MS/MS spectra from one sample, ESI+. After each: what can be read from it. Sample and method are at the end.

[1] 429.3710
105.0732, 3
135.0798, 6 C9H11O+
137.0953, 8 C9H13O+
139.0744, 4 C8H11O2+
149.0969, 13
158.9700, 4
161.0986, 3
163.1114, 23 C11H15O+
165.0908, 100 C10H13O2+
166.0940, 11
173.0907, 6
173.1346, 4
175.1138, 8
177.0907, 25 C11H13O2+
177.1291, 8
178.0938, 3
187.1100, 7 C13H15O+
191.1035, 20
191.1491, 3
192.1044, 5
205.1206, 29 C13H17O2+
219.1360, 11 C14H19O2+
226.9502, 6
233.1530, 4 C15H21O2+
247.1618, 5
261.1882, 6
303.2325, 3
429.3744, 8 C29H49O2+ precursor
Result: Likely formula C29H48O2 ([M+H]+, ion C29H49O2+). Likely class: Prenol lipids. Estimated probability 0.72. Observed at 8.8 min.
Structure candidates for C29H48O2 [M+H]+, most likely first: C=C(C)CCCC(C)CCCC(C)CCCC1(C)CCc2c(C)c(O)c(C)c(C)c2O1, p=0.30; C=C(C)C(CCC(C)CCCC(C)C)CCC1(C)CCc2c(C)c(O)c(C)c(C)c2O1, p=0.03; not listed, p=0.67

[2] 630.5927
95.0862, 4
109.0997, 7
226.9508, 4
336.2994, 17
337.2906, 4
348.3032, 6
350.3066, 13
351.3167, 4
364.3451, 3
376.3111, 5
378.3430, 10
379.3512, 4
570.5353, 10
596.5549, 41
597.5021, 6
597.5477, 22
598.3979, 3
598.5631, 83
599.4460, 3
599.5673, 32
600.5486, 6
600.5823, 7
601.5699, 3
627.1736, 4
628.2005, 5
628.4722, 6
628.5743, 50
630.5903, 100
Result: Reads as inorganic or metal-containing ion. A better scan would help confirm this. Estimated probability 0.77. Observed at 9.0 min.

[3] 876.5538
119.0770, 6
133.1012, 5 C10H13+
146.9800, 79 C2H5NaO4P+
158.9630, 12
184.0743, 80 C12H10NO+
200.9487, 8
203.1745, 9
216.9225, 5
226.9490, 22
260.0320, 5
336.9251, 9
385.2669, 7
386.2762, 5 C19H42NNaO3P+
489.2425, 9
513.2327, 5 C27H39NaO6P+
576.5148, 5
671.5002, 12
672.4880, 6
693.3428, 7
693.4893, 100
694.4882, 50
695.4957, 23
696.5112, 5
808.5005, 11
817.4814, 38
818.4869, 20 C47H72NaO8P+•
819.4910, 6
876.5560, 36 C50H80NNaO8P+ precursor
Result: Ion formula C50H80NNaO8P+; adduct and structure open. Likely class: Glycerophospholipids. Estimated probability 0.95. Observed at 9.0 min.

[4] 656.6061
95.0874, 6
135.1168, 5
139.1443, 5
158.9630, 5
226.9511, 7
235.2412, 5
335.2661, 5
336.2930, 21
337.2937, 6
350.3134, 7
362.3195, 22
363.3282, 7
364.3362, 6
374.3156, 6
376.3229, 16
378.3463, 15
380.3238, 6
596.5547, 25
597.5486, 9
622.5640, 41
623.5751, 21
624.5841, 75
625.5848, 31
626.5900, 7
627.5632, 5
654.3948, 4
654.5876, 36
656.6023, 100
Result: Tentative formulas, best first: C42H78N3O2+ (score 0.23, explains 67%). Small ions: 135.1168 C10H15+. Observed at 9.1 min.

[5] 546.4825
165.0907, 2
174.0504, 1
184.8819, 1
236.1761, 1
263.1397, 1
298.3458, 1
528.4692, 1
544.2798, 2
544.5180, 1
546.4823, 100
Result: Best ion formula, uncertain: C33H65NNaO3+. A better scan would help confirm this. Observed at 9.1 min.

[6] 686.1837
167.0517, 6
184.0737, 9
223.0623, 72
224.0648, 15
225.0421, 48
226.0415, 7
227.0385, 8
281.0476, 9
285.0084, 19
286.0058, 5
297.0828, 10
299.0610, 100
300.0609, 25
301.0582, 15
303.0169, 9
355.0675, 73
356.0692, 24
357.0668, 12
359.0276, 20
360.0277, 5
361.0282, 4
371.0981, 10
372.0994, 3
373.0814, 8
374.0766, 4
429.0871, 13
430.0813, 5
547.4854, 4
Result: Reads as siloxane background ion. Estimated probability 0.95. Observed at 9.1 min.

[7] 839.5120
133.1017, 3 C10H13+
160.9480, 2
184.0738, 32
185.0684, 3 C4H14N2O4P+
206.1620, 2
220.1649, 2
226.9525, 2
240.1023, 1 C15H14NO2+
293.2160, 3
355.0556, 3
359.0200, 2
362.9246, 2
535.9935, 2
587.4877, 1
654.6210, 2
659.5082, 2
699.4515, 2
699.5221, 3
700.5365, 3
761.5575, 4
762.5853, 2
783.4800, 2 C42H72O11P+ loss of C2H4N2
783.5257, 2 C42H76N2O9P+ loss of C2O2
836.6115, 2
837.2139, 3
837.4959, 6
837.5642, 2
839.5123, 100 C44H76N2O11P+ precursor
Result: Best ion formula, uncertain: C44H76N2O11P+. Estimated probability 0.59. Observed at 9.3 min.

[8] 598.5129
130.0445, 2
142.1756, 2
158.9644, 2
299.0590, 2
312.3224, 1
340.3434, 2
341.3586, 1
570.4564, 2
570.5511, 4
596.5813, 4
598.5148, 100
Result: Reads as inorganic or metal-containing ion. A better scan would help confirm this. Estimated probability 0.78. Observed at 9.4 min.

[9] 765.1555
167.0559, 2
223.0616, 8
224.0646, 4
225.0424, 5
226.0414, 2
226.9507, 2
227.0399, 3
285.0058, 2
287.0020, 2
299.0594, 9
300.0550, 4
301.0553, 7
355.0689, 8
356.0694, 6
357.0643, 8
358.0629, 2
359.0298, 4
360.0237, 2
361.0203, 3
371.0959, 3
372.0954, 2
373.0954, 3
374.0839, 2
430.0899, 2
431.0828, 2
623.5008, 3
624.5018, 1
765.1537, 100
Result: Reads as siloxane background ion. A better scan would help confirm this. Estimated probability 0.93. Observed at 9.5 min.

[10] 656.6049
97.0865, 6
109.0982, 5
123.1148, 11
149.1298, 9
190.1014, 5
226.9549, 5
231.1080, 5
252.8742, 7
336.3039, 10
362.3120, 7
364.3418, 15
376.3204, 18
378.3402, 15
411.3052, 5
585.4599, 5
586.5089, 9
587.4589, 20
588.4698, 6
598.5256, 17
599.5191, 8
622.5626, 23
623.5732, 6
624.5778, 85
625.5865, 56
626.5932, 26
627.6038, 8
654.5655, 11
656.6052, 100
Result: Tentative formulas, best first: C42H78N3O2+ (score 0.22, explains 53%). Precursor loses CH2O to 626.5932, CH4O to 624.5778. Observed at 9.5 min.

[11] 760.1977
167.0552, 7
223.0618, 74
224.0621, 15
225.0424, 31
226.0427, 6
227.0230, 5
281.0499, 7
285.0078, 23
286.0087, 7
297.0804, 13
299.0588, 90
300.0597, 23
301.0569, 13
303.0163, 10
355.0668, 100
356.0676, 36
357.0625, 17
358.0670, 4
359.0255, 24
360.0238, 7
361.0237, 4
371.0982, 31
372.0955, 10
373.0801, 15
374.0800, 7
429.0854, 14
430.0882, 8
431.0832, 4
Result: Reads as siloxane background ion. Estimated probability 0.95. Observed at 9.5 min.

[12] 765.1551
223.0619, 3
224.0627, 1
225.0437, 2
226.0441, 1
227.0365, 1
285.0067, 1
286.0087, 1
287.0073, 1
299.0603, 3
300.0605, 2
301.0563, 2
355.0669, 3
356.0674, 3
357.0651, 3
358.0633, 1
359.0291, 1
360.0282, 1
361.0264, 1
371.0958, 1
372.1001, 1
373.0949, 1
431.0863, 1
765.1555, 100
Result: Reads as siloxane background ion. A better scan would help confirm this. Estimated probability 0.93. Observed at 9.5 min.

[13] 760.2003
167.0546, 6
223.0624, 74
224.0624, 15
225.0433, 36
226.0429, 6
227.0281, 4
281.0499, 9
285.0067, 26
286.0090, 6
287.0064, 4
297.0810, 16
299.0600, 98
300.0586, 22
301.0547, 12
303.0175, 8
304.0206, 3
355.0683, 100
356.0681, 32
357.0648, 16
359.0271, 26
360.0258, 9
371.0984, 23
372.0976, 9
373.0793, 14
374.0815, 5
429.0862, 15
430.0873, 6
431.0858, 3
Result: Reads as siloxane background ion. Estimated probability 0.95. Observed at 9.5 min.

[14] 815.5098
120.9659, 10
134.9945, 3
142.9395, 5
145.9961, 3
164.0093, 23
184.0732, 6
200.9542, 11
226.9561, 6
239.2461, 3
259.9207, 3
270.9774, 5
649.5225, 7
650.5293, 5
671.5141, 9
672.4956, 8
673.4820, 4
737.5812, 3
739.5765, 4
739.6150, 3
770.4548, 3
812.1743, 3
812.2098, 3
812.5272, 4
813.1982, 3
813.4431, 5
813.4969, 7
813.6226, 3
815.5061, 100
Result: Precursor loses C2H7N to 770.4548. Observed at 9.7 min.

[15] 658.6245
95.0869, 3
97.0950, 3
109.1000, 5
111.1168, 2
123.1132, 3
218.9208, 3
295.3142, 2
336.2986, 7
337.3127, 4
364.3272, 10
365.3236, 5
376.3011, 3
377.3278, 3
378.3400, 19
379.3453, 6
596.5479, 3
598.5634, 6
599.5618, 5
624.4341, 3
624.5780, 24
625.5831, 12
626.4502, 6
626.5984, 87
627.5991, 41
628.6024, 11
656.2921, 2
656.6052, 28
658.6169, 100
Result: Reads as inorganic or metal-containing ion. Estimated probability 0.80. Observed at 9.7 min.

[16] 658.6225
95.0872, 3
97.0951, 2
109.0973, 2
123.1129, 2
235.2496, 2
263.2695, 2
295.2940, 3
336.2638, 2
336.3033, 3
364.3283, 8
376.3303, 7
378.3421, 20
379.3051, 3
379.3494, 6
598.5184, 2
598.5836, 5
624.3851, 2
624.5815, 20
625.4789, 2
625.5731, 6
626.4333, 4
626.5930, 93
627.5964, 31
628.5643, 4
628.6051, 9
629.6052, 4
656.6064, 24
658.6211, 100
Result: Reads as inorganic or metal-containing ion. Estimated probability 0.80. Observed at 9.7 min.

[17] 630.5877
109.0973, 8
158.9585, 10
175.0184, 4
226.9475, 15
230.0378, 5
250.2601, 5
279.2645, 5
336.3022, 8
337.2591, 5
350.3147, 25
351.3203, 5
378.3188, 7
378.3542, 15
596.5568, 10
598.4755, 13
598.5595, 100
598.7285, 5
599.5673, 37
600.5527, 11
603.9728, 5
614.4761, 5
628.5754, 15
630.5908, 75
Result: Reads as inorganic or metal-containing ion. Estimated probability 0.80. Observed at 9.9 min.

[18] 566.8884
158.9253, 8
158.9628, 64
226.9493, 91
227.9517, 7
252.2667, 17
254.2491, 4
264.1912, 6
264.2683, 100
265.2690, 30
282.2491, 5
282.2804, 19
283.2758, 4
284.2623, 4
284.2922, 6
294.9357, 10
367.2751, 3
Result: Reads as inorganic or metal-containing ion. A better scan would help confirm this. Estimated probability 0.74. Observed at 9.9 min.

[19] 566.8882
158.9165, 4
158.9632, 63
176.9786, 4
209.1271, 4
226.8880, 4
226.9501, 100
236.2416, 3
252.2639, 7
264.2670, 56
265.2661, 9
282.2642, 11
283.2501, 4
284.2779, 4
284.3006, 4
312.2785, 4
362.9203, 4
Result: Reads as inorganic or metal-containing ion. A better scan would help confirm this. Estimated probability 0.76. Observed at 10.0 min.

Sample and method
Source given for the study: animalia
MS platform: maXis
Preparation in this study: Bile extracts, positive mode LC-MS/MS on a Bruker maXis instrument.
Method: positive mode LC-MS/MS, maXis
Material: bile
Study: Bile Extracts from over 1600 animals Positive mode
Tags: Bile Acids, Animals, Bile Salts
MassIVE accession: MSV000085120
